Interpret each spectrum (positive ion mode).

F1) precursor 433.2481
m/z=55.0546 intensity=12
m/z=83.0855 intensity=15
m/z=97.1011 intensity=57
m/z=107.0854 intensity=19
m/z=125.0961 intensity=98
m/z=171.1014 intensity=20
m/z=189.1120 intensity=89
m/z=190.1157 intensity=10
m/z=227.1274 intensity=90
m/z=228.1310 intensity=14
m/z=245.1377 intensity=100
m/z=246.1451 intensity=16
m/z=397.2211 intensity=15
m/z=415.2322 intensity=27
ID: Probably not a sample metabolite as such: magnesium adduct ion, MgC18H39N3O5S+. tR 233 s.

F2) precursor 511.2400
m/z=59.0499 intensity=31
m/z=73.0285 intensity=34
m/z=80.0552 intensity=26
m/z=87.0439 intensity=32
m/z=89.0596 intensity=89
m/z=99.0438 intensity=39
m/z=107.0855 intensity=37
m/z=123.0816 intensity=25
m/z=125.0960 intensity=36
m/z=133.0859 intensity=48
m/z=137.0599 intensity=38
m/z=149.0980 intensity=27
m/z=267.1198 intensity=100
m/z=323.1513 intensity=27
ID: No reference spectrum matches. Formula: undetermined. Low-mass fragments fit 123.0816 C8H11O+, 107.0855 C8H11+, 89.0596 C4H9O2+, 87.0439 C4H7O2+, 73.0285 C3H5O2+, 59.0499 C3H7O+. Possible markers: 89.0596 (polyethylene glycol unit). tR 233 s.

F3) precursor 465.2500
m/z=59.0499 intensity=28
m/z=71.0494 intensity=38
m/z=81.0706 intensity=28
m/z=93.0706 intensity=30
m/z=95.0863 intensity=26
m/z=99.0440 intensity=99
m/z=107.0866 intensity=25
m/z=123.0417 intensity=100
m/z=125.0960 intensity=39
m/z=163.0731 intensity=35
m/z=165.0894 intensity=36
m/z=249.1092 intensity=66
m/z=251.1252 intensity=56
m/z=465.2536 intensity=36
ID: Ion formula probably C23H38NaO8+. This ion alone may not settle the call. tR 233 s.
Fragment ions: 251.1252 C12H20NaO4+; 249.1092 C12H18NaO4+; 163.0731 C8H12NaO2+; 123.0417 C5H8NaO2+; 107.0866 C8H11+; 99.0440 C5H7O2+; 95.0863 C7H11+; 93.0706 C7H9+; 81.0706 C6H9+; 71.0494 C4H7O+; 59.0499 C3H7O+

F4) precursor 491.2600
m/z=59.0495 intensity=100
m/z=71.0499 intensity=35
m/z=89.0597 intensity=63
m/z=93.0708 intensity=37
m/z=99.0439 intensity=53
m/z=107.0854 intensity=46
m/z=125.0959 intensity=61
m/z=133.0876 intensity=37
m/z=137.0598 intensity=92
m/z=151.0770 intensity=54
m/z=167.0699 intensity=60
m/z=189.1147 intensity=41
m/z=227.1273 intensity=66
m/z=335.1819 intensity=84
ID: C25H40NaO8+; most likely C25H40O8 as [M+Na]+. No structure assigned. A better scan would help confirm this. tR 233 s.
Fragment ions: 167.0699 C9H11O3+; 137.0598 C8H9O2+; 107.0854 C8H11+; 99.0439 C5H7O2+; 93.0708 C7H9+; 89.0597 C4H9O2+; 71.0499 C4H7O+; 59.0495 C3H7O+

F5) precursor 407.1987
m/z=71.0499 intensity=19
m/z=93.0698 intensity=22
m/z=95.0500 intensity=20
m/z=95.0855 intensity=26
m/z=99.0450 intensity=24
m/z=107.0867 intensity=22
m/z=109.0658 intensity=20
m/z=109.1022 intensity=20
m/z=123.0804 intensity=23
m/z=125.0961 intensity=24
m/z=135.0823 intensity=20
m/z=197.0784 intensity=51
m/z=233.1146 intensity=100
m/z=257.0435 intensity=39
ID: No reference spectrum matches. Formula: undetermined. Low-mass fragments fit 109.1022 C8H13+, 107.0867 C8H11+, 95.0855 C7H11+, 93.0698 C7H9+. tR 234 s.

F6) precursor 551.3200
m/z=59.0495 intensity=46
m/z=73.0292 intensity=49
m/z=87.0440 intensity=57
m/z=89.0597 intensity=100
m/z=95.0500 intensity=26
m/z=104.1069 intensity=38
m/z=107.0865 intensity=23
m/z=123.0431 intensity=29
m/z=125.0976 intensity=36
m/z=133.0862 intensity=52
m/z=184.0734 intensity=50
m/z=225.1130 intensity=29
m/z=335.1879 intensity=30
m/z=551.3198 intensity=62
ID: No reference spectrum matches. Formula: undetermined. Low-mass fragments fit 107.0865 C8H11+, 104.1069 C5H14NO+, 89.0597 C4H9O2+, 87.0440 C4H7O2+, 73.0292 C3H5O2+, 59.0495 C3H7O+. Possible markers: 104.1069 (choline), 89.0597 (polyethylene glycol unit). tR 234 s.

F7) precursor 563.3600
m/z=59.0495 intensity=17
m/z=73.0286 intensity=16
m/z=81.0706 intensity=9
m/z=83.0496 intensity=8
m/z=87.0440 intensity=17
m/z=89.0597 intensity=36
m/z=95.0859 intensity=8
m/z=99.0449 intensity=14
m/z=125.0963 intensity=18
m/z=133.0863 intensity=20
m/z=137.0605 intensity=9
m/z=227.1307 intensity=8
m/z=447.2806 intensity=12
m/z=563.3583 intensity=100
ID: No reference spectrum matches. Formula: undetermined. Low-mass fragments fit 95.0859 C7H11+, 89.0597 C4H9O2+, 87.0440 C4H7O2+, 81.0706 C6H9+, 73.0286 C3H5O2+, 59.0495 C3H7O+. Possible markers: 89.0597 (polyethylene glycol unit). tR 234 s.

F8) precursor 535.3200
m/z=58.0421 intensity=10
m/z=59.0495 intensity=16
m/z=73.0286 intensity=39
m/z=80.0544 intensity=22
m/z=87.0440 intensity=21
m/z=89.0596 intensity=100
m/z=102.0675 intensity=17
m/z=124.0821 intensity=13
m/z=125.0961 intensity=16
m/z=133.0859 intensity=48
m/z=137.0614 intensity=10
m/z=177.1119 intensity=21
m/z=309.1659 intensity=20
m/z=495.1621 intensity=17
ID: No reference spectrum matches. Formula: undetermined. Low-mass fragments fit 89.0596 C4H9O2+, 87.0440 C4H7O2+, 73.0286 C3H5O2+, 59.0495 C3H7O+. Possible markers: 89.0596 (polyethylene glycol unit). tR 234 s.

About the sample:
Organism or sample type: Homo sapiens
Mass spectrometer: Q Exactive
Preparation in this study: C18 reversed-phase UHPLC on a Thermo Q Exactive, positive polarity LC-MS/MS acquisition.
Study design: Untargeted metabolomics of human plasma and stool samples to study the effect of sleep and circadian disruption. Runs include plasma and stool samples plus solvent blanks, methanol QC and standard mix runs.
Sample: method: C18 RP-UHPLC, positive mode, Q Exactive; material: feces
Title: ONR HumanStudy
